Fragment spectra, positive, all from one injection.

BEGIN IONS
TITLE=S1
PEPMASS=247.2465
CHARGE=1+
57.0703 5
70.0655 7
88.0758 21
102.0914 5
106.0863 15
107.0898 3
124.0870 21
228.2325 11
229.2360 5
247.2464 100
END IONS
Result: Composition C14H32NO2+; not identified further. The selected precursor is its M+1 isotope peak. Estimated probability 0.95. It comes off at 3.6 min.

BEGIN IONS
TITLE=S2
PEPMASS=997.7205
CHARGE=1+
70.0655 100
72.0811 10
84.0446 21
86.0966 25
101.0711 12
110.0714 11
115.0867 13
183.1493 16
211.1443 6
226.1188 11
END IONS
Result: Low-mass fragments fit 115.0867 C5H11N2O+, 110.0714 C5H8N3+, 101.0711 C4H9N2O+, 86.0966 C5H12N+, 84.0446 C4H6NO+, 72.0811 C4H10N+, 70.0655 C4H8N+. Often a marker: 86.0966 (leucine or isoleucine immonium), 84.0446 (glutamate or glutamine fragment), 70.0655 (proline immonium); isomers are possible. Formula: undetermined. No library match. It comes off at 4.1 min.

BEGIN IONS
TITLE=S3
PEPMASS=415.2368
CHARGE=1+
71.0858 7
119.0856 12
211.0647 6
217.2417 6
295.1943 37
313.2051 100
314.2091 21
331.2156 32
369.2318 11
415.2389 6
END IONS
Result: Mass differences fit CH2O2 to 369.2318. Low-mass fragments fit 119.0856 C9H11+, 71.0858 C5H11+. Formula: undetermined. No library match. It comes off at 6.3 min.

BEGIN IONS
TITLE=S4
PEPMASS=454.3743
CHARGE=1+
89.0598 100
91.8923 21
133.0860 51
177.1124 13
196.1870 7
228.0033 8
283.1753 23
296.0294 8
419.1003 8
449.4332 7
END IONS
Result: Tentatively CCCCCCCCCCCOCCOCCOCCOCCOCCOCCO or a related isomer (C23H48O7, [M+NH4]+). A better scan would help confirm this. Estimated probability 0.61. It comes off at 5.4 min.
Peaks: 283.1753: C12H27O7+ | 177.1124: C8H17O4+ | 133.0860: C6H13O3+ | 89.0598: C4H9O2+
Candidates for C23H48O7 [M+NH4]+, with the chance of each: CCCCCCCCCCCOCCOCCOCCOCCOCCOCCO 61% | something else 39%

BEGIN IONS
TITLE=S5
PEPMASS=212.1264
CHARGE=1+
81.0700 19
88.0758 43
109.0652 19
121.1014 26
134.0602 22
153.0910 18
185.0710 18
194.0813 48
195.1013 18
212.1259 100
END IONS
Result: Low-mass fragments fit 121.1014 C9H13+, 88.0758 C4H10NO+, 81.0700 C6H9+. Formula: undetermined. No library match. It comes off at 1.2 min.

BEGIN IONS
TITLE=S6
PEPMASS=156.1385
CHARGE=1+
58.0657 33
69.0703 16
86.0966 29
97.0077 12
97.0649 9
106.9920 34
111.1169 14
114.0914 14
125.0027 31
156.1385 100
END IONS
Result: Ion formula probably C9H18NO+. Estimated probability 0.69. It comes off at 1.4 min.
Peaks: 156.1385: C9H18NO+ precursor | 114.0914: C6H12NO+ loss of C3H6 | 111.1169: C8H15+ loss of CH3NO | 97.0649: C6H9O+ loss of C3H9N | 86.0966: C5H12N+ loss of C4H6O | 69.0703: C5H9+ loss of C4H9NO | 58.0657: C3H8N+ loss of C6H10O

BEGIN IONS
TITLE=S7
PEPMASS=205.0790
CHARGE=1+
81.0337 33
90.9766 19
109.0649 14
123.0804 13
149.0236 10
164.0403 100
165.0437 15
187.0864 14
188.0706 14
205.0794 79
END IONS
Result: Ion formula probably C11H13N2S+. The call may need more than this one scan. It comes off at 2.5 min.

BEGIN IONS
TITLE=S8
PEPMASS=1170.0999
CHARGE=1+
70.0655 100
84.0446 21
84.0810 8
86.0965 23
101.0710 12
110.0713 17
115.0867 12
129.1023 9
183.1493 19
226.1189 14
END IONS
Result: Low-mass fragments fit 129.1023 C6H13N2O+, 115.0867 C5H11N2O+, 110.0713 C5H8N3+, 101.0710 C4H9N2O+, 86.0965 C5H12N+, 84.0810 C5H10N+, 84.0446 C4H6NO+, 70.0655 C4H8N+. Often a marker: 110.0713 (histidine immonium), 86.0965 (leucine or isoleucine immonium), 84.0446 (glutamate or glutamine fragment); isomers are possible. Formula: undetermined. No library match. It comes off at 3.9 min.

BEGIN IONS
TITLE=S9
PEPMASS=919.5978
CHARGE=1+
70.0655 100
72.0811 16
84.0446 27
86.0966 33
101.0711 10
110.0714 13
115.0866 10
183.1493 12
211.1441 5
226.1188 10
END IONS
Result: Low-mass fragments fit 115.0866 C5H11N2O+, 110.0714 C5H8N3+, 101.0711 C4H9N2O+, 86.0966 C5H12N+, 84.0446 C4H6NO+, 72.0811 C4H10N+, 70.0655 C4H8N+. Often a marker: 86.0966 (leucine or isoleucine immonium), 84.0446 (glutamate or glutamine fragment), 70.0655 (proline immonium); isomers are possible. Formula: undetermined. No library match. It comes off at 4.7 min.

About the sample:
Sample origin: Homo sapiens
Mass spectrometer: Q Exactive
Material: human milk
Tags: Human milk, Breastmilk
Accession: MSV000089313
